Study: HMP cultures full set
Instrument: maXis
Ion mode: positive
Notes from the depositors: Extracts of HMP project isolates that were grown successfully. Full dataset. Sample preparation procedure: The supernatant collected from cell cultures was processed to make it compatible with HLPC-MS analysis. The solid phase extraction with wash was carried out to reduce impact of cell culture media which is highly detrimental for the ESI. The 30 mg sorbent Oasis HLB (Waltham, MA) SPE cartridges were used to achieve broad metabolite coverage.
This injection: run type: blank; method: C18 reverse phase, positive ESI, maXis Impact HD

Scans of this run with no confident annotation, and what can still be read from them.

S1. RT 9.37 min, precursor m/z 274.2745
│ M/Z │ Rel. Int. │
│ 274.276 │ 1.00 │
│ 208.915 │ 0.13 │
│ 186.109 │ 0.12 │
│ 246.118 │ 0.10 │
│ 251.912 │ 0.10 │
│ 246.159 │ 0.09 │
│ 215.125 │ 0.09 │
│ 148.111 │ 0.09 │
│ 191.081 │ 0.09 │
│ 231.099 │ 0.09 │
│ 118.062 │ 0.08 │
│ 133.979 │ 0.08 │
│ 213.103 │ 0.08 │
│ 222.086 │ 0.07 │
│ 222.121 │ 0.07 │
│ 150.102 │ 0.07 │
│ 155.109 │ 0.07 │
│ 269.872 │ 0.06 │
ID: Ion formula probably C16H36NO2+. This scan alone may not settle the call.

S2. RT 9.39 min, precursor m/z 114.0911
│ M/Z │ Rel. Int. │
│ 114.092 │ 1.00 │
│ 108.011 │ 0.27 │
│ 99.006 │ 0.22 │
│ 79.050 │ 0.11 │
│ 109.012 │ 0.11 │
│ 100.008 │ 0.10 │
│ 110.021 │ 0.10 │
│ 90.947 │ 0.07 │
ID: Ion formula C6H12NO+; adduct and structure open.

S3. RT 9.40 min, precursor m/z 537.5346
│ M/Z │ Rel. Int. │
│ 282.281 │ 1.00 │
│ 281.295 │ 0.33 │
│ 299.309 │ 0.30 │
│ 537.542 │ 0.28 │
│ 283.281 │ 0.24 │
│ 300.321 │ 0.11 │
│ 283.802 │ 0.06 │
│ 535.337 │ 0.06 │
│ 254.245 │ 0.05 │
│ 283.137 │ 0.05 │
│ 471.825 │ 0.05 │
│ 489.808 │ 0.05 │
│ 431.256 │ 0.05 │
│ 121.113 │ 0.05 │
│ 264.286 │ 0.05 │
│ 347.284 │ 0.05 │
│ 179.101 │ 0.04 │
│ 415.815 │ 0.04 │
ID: C34H69N2O2+; most likely C34H68N2O2 as [M+H]+. No structure assigned.

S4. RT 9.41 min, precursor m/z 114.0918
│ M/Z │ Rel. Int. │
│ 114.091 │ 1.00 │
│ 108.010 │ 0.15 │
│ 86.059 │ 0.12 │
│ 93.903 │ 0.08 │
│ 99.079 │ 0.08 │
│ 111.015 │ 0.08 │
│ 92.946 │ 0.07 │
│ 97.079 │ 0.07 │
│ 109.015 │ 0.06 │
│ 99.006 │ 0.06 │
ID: Ion formula probably C6H12NO+. This scan alone may not settle the call.

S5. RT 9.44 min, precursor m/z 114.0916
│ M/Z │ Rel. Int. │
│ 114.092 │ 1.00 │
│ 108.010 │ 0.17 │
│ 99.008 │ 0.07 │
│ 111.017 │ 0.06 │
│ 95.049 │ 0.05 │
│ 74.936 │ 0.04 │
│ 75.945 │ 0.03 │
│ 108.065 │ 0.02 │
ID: Ion formula probably C6H12NO+.

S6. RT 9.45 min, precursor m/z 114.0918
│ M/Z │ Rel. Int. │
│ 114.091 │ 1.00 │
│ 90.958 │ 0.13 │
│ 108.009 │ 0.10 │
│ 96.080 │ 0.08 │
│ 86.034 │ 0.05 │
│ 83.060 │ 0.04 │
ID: C6H12NO+; most likely C6H11NO as [M+H]+. No structure assigned.

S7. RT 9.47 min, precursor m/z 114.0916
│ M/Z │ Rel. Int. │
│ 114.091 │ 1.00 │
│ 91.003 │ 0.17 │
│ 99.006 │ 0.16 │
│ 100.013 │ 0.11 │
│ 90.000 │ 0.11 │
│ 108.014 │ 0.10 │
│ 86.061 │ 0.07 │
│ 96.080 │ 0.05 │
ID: Ion formula probably C6H12NO+.

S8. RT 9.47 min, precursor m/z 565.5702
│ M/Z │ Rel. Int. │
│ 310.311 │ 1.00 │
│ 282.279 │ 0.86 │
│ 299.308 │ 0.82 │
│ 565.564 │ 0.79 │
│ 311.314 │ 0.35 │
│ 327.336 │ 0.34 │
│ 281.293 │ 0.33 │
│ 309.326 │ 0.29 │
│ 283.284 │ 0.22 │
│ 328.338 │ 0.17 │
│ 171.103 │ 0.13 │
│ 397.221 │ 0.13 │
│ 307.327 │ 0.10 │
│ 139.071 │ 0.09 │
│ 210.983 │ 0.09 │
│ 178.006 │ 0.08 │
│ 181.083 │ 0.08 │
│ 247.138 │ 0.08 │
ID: Tentatively N-[2-(hexadecanoylamino)ethyl]octadecanamide, CCCCCCCCCCCCCCCCCC(=O)NCCNC(=O)CCCCCCCCCCCCCCC or a related isomer (C36H72N2O2, [M+H]+). This scan alone may not settle the call. Estimated probability 0.66.
Annotated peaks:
565.564: C36H73N2O2+ (precursor)
327.336: C20H43N2O+
310.311: C20H40NO+
309.326: C20H41N2+
282.279: C18H36NO+
281.293: C18H37N2+
Possible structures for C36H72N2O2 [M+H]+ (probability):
N-[2-(hexadecanoylamino)ethyl]octadecanamide, CCCCCCCCCCCCCCCCCC(=O)NCCNC(=O)CCCCCCCCCCCCCCC 0.66
other 0.34

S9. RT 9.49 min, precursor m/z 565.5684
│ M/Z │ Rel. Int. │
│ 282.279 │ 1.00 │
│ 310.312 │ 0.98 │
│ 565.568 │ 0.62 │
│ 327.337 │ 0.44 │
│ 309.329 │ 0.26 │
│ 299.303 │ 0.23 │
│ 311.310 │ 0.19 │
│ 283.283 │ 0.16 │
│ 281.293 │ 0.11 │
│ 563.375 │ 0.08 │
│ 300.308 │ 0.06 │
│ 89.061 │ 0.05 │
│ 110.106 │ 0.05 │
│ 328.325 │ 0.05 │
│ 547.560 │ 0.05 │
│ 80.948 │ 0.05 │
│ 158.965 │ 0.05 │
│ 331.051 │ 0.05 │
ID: [M+H]+ of C36H72N2O2; probably N-[2-(hexadecanoylamino)ethyl]octadecanamide, CCCCCCCCCCCCCCCCCC(=O)NCCNC(=O)CCCCCCCCCCCCCCC or a near isomer. This scan alone may not settle the call. Estimated probability 0.72.
Annotated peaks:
565.568: C36H73N2O2+ (precursor)
327.337: C20H43N2O+
299.303: C18H39N2O+
282.279: C18H36NO+
281.293: C18H37N2+
Possible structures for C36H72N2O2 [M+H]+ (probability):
N-[2-(hexadecanoylamino)ethyl]octadecanamide, CCCCCCCCCCCCCCCCCC(=O)NCCNC(=O)CCCCCCCCCCCCCCC 0.72
other 0.28

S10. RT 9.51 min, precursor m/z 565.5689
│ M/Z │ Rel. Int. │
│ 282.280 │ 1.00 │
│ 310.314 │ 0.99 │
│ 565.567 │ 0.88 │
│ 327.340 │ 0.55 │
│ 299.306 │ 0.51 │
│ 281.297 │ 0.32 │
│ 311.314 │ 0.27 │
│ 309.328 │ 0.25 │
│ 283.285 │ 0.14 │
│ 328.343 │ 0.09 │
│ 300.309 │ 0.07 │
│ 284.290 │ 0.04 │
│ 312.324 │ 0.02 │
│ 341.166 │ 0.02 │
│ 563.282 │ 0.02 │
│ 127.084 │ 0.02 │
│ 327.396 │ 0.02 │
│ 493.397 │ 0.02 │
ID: Ion formula C36H73N2O2+; adduct and structure open. This scan alone may not settle the call.

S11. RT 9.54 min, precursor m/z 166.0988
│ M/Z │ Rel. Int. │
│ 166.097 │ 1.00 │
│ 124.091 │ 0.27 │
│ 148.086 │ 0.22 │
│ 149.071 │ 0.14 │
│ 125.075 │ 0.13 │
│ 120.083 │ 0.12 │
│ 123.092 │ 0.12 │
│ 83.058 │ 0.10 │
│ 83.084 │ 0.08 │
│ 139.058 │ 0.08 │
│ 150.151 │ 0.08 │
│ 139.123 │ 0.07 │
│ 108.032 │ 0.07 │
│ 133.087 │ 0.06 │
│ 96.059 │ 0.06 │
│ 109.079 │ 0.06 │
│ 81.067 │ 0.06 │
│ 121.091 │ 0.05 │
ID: Ion formula probably C8H12N3O+. This scan alone may not settle the call.

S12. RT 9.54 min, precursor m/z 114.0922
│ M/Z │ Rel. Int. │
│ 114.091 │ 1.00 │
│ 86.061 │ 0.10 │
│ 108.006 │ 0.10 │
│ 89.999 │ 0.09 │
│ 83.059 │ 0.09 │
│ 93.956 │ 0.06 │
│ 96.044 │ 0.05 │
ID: Ion formula probably C6H12NO+. This scan alone may not settle the call.

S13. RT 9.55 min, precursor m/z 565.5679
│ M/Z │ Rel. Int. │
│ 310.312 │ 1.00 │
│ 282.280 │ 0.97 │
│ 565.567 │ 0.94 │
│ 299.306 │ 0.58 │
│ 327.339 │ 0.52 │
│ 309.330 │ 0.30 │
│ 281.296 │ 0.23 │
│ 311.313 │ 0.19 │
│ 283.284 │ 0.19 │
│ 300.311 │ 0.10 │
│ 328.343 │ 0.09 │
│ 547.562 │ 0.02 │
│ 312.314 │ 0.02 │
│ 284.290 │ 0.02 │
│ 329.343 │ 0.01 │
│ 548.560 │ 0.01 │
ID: Ion formula C36H73N2O2+; adduct and structure open. Likely class: Fatty Acyls. Estimated probability 1.00.
Annotated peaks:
565.567: C36H73N2O2+ (precursor)
327.339: C20H43N2O+
299.306: C18H39N2O+
282.280: C18H36NO+
281.296: C18H37N2+

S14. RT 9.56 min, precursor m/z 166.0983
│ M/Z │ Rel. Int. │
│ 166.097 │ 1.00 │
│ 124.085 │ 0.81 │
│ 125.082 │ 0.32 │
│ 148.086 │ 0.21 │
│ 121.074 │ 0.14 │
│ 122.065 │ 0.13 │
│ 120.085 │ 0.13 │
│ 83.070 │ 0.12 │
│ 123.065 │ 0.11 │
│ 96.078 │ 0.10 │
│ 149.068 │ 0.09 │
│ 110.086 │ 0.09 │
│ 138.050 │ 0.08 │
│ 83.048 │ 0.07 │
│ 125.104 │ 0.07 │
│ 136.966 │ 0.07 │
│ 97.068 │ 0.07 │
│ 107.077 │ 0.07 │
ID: C8H12N3O+; most likely C8H11N3O as [M+H]+. No structure assigned. This scan alone may not settle the call. Estimated probability 0.86.
Annotated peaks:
166.097: C8H12N3O+ (precursor)
148.086: C8H10N3+ (H2O lost)
124.085: C6H10N3+ (C2H2O lost)
83.048: C5H7O+ (C3H5N3 lost)
Possible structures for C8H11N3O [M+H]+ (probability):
N-(4,6-dimethylpyrimidin-2-yl)acetamide, CC(=O)Nc1nc(C)cc(C)n1 0.15
other 0.85

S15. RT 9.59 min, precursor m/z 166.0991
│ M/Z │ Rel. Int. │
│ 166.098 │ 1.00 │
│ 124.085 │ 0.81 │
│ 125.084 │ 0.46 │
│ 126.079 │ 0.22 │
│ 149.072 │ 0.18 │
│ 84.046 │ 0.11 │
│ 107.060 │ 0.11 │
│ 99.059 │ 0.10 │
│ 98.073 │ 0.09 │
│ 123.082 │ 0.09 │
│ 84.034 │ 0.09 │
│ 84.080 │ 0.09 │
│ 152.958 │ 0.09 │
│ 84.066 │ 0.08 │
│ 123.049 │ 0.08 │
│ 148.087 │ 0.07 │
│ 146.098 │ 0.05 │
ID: Neutral losses: NH3 to 149.072.

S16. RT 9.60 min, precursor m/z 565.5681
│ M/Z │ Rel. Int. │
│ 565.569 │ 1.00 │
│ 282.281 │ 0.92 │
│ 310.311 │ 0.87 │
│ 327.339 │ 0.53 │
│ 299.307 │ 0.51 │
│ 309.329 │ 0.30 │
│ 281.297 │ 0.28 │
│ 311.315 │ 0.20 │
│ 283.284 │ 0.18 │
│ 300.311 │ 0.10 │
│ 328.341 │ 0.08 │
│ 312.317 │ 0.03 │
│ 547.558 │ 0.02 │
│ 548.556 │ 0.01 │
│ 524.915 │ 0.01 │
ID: Ion formula C36H73N2O2+; adduct and structure open. This scan alone may not settle the call.

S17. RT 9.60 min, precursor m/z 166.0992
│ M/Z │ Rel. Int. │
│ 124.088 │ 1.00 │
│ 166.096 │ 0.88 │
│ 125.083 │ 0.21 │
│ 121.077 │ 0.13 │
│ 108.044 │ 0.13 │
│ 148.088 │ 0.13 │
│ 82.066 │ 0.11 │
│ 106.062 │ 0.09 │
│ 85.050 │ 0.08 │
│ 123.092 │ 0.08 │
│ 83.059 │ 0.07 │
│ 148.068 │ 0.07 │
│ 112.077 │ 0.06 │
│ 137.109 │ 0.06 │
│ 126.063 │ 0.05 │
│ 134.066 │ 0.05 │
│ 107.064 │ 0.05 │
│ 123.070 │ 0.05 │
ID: Neutral losses: H2O to 148.088, C2H2O to 124.088, CH3NO to 121.077. Low-mass fragments fit 123.092 C7H11N2+, 82.066 C5H8N+.

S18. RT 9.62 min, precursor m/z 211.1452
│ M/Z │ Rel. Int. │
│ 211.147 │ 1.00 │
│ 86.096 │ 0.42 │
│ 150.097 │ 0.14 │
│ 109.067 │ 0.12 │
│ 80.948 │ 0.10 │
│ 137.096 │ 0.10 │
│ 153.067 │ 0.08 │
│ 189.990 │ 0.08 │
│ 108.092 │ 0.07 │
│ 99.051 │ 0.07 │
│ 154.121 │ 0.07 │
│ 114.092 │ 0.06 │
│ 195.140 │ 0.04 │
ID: Low-mass fragments fit 114.092 C6H12NO+, 86.096 C5H12N+. Often a marker: 86.096 (leucine or isoleucine immonium); isomers are possible.

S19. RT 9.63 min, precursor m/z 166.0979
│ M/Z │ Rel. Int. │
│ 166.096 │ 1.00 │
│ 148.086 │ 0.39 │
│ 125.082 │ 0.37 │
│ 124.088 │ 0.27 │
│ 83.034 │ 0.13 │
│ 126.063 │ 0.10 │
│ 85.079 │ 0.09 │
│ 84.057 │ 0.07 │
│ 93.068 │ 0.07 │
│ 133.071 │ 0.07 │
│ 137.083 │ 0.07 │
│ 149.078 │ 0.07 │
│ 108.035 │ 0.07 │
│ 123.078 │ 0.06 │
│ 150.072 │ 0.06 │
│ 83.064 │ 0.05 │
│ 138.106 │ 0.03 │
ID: Ion formula C8H12N3O+; adduct and structure open. This scan alone may not settle the call.

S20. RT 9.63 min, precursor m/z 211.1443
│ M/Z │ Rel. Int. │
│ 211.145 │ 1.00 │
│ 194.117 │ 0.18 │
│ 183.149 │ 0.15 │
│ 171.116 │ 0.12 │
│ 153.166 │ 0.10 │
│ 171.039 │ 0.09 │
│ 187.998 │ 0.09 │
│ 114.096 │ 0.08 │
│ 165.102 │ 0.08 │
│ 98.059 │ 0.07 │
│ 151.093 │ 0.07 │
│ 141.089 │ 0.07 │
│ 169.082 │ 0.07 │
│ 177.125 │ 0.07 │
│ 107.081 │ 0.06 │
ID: C11H19N2O2+; most likely C11H18N2O2 as [M+H]+. No structure assigned.

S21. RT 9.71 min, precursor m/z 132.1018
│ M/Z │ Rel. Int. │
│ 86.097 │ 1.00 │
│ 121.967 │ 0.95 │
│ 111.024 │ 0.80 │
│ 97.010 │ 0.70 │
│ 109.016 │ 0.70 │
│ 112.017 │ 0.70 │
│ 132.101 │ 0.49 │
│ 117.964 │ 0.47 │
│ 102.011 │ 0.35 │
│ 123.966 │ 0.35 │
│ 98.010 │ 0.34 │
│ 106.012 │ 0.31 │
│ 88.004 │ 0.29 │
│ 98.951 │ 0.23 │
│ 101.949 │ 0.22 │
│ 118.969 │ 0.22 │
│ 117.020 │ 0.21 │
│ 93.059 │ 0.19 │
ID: C6H14NO2+; most likely C6H13NO2 as [M+H]+. No structure assigned. Some main peaks are unassigned, so the spectrum may be mixed.

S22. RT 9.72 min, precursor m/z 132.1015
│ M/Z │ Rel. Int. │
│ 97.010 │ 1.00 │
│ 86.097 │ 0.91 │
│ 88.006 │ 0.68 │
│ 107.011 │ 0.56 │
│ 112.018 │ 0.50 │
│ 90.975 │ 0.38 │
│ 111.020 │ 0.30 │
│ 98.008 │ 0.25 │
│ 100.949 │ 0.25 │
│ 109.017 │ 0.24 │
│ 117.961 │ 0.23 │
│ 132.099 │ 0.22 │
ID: C6H14NO2+; most likely C6H13NO2 as [M+H]+. No structure assigned. Some main peaks are unassigned, so the spectrum may be mixed.

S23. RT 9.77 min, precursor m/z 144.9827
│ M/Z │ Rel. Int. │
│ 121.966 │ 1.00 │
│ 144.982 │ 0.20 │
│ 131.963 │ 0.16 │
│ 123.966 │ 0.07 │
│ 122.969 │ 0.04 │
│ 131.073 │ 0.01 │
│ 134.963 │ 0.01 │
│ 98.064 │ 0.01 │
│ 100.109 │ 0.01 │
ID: Reads as inorganic or metal-containing ion. Estimated probability 0.80.

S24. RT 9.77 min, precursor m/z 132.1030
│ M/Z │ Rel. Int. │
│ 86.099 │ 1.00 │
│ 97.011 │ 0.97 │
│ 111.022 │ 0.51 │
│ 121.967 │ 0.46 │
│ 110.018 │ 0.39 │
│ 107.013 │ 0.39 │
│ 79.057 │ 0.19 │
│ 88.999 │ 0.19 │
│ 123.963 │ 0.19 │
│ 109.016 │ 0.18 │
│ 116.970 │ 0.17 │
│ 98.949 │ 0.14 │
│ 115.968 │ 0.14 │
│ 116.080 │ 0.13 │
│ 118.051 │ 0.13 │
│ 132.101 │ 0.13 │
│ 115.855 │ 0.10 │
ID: Ion formula C6H14NO2+; adduct and structure open. This scan alone may not settle the call. Some main peaks are unassigned, so the spectrum may be mixed.

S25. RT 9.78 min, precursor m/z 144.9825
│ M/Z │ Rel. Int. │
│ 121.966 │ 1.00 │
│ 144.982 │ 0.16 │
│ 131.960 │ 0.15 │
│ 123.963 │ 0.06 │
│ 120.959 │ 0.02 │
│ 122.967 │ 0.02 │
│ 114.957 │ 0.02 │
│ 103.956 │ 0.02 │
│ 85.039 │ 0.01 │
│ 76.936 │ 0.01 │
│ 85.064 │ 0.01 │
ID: Reads as inorganic or metal-containing ion. Estimated probability 0.80.
